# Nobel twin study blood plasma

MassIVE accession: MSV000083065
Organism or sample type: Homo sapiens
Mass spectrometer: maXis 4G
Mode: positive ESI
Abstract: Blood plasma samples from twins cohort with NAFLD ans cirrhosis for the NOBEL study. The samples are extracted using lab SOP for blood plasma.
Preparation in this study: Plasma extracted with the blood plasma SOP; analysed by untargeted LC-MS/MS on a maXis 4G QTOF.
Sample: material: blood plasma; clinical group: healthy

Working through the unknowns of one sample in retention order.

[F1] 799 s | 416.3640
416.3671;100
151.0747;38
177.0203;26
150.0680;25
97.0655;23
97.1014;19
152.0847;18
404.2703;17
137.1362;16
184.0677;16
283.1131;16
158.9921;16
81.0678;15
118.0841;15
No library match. No confident formula.

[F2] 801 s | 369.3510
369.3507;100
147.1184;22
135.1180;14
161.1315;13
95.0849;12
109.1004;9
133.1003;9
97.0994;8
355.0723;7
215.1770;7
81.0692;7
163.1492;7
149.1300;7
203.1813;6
Ion formula C27H45+; adduct and structure open.

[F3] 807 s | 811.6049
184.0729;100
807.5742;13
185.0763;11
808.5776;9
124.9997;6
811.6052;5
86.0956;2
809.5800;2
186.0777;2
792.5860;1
Likely the lipid PC 38:4 (C46H84NO8P, [M+H]+). The selected precursor is its M+1 isotope peak.

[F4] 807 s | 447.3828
165.0911;100 = C10H13O2+
447.3820;55 = C29H51O3+ (precursor)
429.3717;51 = C29H49O2+ (H2O lost)
135.0798;34 = C9H11O+
163.0754;28 = C10H11O2+
430.3745;13
445.3703;11
139.0742;11 = C8H11O2+
177.0900;10 = C11H13O2+
153.0909;9 = C9H13O2+
163.1135;8
151.0772;8
166.1004;8
133.0996;8
C29H51O3+; most likely C29H50O3 as [M+H]+. No structure assigned. Class: Prenol lipids.
Structure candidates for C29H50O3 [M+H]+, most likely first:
  0.25 Tocopherylquinone, CC1=C(C)C(=O)C(CCC(C)(O)CCCC(C)CCCC(C)CCCC(C)C)=C(C)C1=O
  0.17 Cc1c(O)c(C)c2c(c1CO)OC(C)(CCCC(C)CCCC(C)CCCC(C)C)CC2
  0.16 Cc1c(C)c2c(c(C)c1O)CCC(C)(CCCC(C)CC(O)CC(C)CCCC(C)C)O2
  0.05 Cc1c(C)c2c(c(C)c1O)CCC(C)(CCCC(C)CCCC(C)CCCC(C)(C)O)O2
  0.37 other

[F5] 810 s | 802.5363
184.0729;100
124.9993;6
802.5371;5 = C44H78NNaO8P+ (precursor)
185.0768;5
86.0961;4 = C5H12N+
146.9815;4
619.4678;2
283.9965;2
166.0614;1
265.9865;1
800.6021;1
784.5875;1
Tentative composition C44H78NNaO8P+. Class: Glycerophospholipids.

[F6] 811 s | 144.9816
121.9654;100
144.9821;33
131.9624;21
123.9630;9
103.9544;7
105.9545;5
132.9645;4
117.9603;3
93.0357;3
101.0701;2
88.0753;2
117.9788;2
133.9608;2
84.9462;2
Likely inorganic or metal-containing ion.

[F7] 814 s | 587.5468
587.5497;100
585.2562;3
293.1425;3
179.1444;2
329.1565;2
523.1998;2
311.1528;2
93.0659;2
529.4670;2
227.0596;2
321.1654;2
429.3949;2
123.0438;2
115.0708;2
Ion formula C36H72N2NaO2+; adduct and structure open. This ion alone may not settle the call.

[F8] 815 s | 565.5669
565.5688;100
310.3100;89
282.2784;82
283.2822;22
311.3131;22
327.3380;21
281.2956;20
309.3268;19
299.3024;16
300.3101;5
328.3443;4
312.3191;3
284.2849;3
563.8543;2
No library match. Formula candidates: C36H73N2O2+ (32% of fragment height).

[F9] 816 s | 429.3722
429.3722;100 = C29H49O2+ (precursor)
165.0897;91 = C10H13O2+
163.1106;22 = C11H15O+
166.0939;14
205.1223;11 = C13H17O2+
191.1070;10
137.0956;10 = C9H13O+
164.0791;9
177.0893;9 = C11H13O2+
149.0948;8 = C10H13O+
219.1389;7
95.0856;7 = C7H11+
427.3022;6
303.2335;5
Ion formula C29H49O2+; adduct and structure open. This scan alone may not settle the call.

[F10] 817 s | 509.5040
282.2779;100 = C18H36NO+
254.2485;72
253.2634;47 = C16H33N2+
509.5013;46 = C32H65N2O2+ (precursor)
271.2766;25
299.3051;17 = C18H39N2O+
310.3094;11 = C20H40NO+
226.2169;11
281.2985;10
193.0747;8
283.2834;7
181.1256;7
489.7534;7
255.2065;7 = C14H27N2O2+
Tentative composition C32H65N2O2+. This scan alone may not settle the call.

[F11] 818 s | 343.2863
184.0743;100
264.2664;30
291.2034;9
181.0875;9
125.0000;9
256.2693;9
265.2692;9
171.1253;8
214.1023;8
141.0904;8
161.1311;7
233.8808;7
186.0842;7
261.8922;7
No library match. No confident formula. Fragments with one fitting formula: 141.0904 C8H13O2+.

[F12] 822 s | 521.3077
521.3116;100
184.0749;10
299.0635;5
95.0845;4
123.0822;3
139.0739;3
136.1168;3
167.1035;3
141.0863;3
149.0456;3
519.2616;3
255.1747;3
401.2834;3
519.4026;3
Likely siloxane background ion. This scan alone may not settle the call.

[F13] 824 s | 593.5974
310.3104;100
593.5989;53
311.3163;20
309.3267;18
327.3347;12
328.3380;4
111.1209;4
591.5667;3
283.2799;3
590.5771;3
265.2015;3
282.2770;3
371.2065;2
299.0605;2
Ion formula C38H77N2O2+; adduct and structure open.

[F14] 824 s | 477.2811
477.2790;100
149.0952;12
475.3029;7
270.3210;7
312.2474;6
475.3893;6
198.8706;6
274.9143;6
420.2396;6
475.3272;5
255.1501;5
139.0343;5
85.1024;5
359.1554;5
Tentative composition C25H42NaO7+.

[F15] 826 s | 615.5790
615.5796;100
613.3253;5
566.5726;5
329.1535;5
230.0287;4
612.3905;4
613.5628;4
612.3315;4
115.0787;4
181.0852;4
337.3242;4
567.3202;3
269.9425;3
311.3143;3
Tentative composition C38H76N2NaO2+. This ion alone may not settle the call.

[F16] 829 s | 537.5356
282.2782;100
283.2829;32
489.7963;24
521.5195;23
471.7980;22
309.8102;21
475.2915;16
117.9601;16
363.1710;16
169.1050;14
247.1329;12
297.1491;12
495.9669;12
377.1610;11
Tentative composition C34H69N2O2+. This scan alone may not settle the call. Much of the strong signal is not assigned to this ion.

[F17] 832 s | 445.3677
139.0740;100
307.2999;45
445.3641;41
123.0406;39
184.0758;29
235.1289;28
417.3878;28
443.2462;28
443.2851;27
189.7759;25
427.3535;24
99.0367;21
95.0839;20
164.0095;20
Tentative composition C29H49O3+. Much of the strong signal is not assigned to this ion.

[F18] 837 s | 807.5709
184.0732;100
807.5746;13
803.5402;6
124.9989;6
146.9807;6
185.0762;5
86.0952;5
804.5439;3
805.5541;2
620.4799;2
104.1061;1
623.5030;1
Tentatively the lipid PC 38:6 (C46H80NO8P, [M+H]+). The selected precursor is its M+1 isotope peak.

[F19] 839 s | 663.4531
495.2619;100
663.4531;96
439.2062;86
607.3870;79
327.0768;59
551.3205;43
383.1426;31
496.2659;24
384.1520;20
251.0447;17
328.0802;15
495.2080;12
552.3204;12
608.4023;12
Ion formula C42H64O4P+; adduct and structure open.

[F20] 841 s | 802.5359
184.0727;100
802.5366;57 = C44H78NNaO8P+ (precursor)
146.9814;19 = C2H5NaO4P+
619.4683;14
86.0962;7 = C5H12N+
124.9990;6
620.4771;6
743.4613;5 = C41H69NaO8P+ (C3H9N lost)
313.2707;5
185.0768;5
597.4862;4
621.4778;4
744.4673;3
800.5878;3
Tentative composition C44H78NNaO8P+. Class: Glycerophospholipids.

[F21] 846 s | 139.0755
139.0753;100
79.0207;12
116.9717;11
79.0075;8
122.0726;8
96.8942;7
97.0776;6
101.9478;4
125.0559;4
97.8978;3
Tentative composition C8H11O2+. This scan alone may not settle the call.

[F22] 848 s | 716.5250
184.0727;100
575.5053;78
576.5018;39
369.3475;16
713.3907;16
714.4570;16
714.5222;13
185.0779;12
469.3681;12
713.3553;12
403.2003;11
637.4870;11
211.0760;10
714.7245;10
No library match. No confident formula. Precursor loses C2H8NO4P to 575.5053.

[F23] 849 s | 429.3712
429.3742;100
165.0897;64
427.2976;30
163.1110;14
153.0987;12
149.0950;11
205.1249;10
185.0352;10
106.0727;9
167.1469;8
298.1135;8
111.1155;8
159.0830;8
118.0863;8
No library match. No confident formula. Fragments with one fitting formula: 163.1110 C11H15O+, 118.0863 C5H12NO2+.

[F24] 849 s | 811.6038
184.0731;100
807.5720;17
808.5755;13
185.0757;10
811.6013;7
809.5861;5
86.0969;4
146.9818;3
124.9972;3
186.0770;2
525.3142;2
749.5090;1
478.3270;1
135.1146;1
Likely the lipid PC 38:4 (C46H84NO8P, [M+H]+). The selected precursor is its M+1 isotope peak.

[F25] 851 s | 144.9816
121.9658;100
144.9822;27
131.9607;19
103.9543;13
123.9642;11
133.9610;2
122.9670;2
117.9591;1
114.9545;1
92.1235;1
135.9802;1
Likely inorganic or metal-containing ion.

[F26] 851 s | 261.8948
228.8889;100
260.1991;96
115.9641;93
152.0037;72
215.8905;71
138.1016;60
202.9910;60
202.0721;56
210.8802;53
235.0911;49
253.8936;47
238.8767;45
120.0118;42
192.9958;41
Tentative composition C4H2BrNNaO6+. This scan alone may not settle the call. Much of the strong signal is not assigned to this ion.

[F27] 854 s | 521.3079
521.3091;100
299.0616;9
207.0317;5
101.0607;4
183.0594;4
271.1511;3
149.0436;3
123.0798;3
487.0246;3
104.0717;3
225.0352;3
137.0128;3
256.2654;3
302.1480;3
Likely siloxane background ion. This scan alone may not settle the call.

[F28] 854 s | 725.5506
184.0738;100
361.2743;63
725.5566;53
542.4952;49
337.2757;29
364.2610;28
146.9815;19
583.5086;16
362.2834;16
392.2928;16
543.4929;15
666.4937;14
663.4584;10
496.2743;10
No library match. No confident formula.

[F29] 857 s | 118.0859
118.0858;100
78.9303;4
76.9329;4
Tentative composition C5H12NO2+. This scan alone may not settle the call.
